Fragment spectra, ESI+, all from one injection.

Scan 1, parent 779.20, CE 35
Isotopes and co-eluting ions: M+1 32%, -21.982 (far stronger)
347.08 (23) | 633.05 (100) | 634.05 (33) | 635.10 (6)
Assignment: Ion formula C33H40NaO20+; adduct and structure open. This ion alone may not settle the call. Retention 29.2 min.

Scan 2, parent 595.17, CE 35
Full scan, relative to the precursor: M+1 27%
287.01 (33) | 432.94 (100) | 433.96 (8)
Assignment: Ion formula probably C27H31O15+. This spectrum alone may not be enough to confirm it. Retention 29.2 min.

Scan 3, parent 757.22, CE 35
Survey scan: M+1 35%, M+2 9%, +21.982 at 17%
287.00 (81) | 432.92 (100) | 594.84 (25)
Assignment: Ion formula C33H41O20+; adduct and structure open. This scan alone may not settle the call. Retention 29.3 min.

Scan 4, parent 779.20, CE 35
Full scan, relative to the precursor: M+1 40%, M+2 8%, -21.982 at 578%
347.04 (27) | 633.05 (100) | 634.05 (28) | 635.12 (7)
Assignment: Ion formula C33H40NaO20+; adduct and structure open. This ion alone may not settle the call. Retention 29.3 min.

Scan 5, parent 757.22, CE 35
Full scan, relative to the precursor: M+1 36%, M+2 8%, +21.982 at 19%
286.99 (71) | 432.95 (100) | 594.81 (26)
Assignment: Ion formula C33H41O20+; adduct and structure open. This scan alone may not settle the call. Retention 29.4 min.

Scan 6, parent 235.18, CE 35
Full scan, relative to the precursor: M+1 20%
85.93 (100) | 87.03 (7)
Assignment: Ion formula probably C14H23N2O+. This spectrum alone may not be enough to confirm it. Retention 30.6 min.

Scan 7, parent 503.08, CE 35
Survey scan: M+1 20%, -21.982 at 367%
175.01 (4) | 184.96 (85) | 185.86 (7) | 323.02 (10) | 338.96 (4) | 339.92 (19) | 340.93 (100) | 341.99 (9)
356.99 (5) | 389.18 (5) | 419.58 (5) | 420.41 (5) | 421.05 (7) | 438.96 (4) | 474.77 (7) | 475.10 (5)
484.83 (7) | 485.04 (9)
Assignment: Ion formula probably C21H20NaO13+. This ion alone may not settle the call. Retention 30.7 min.

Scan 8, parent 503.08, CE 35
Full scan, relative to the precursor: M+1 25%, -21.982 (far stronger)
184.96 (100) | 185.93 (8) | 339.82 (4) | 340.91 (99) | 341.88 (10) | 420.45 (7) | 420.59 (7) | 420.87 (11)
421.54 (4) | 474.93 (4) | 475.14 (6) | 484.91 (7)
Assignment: Ion formula probably C21H20NaO13+. This ion alone may not settle the call. Retention 30.8 min.

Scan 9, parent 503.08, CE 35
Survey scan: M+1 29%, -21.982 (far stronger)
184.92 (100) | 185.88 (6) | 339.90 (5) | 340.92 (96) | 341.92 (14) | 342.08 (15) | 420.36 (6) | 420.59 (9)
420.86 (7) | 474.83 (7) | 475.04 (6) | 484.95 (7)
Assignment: Ion formula probably C21H20NaO13+. This ion alone may not settle the call. Retention 30.9 min.

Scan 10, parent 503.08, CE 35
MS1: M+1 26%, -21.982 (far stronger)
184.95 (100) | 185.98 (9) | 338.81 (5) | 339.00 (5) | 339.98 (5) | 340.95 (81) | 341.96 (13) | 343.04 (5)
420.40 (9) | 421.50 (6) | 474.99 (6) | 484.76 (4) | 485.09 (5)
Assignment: Ion formula probably C21H20NaO13+. This ion alone may not settle the call. Retention 31.0 min.

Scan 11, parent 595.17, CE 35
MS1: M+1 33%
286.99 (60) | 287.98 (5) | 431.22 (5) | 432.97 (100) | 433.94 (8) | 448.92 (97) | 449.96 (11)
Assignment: Ion formula probably C27H31O15+. This spectrum alone may not be enough to confirm it. Retention 31.1 min.

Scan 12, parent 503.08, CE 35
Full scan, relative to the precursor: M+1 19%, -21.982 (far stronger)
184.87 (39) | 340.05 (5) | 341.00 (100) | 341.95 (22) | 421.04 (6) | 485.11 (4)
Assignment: Ion formula probably C21H20NaO13+. This ion alone may not settle the call. Retention 31.2 min.

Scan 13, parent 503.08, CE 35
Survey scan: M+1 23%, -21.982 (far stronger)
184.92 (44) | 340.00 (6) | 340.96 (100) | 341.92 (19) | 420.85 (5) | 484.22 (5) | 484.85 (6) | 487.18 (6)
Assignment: Ion formula probably C21H20NaO13+. This ion alone may not settle the call. Retention 31.3 min.

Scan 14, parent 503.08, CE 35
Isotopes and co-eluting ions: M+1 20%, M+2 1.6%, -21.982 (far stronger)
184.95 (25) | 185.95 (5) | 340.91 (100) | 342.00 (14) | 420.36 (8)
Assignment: Ion formula probably C21H20NaO13+. This ion alone may not settle the call. Retention 31.4 min.

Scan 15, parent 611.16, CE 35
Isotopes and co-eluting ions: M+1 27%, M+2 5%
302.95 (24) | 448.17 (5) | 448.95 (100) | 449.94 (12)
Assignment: Ion formula probably C27H31O16+. This scan alone may not settle the call. Retention 31.5 min.

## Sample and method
Source given for the study: Lotus japonicus
MS platform: LTQ-FT (Thermo Fisher Scientific)
Run details: tissue: stem; organism: Lotus japonicus; ecotype: MG-20
Dataset: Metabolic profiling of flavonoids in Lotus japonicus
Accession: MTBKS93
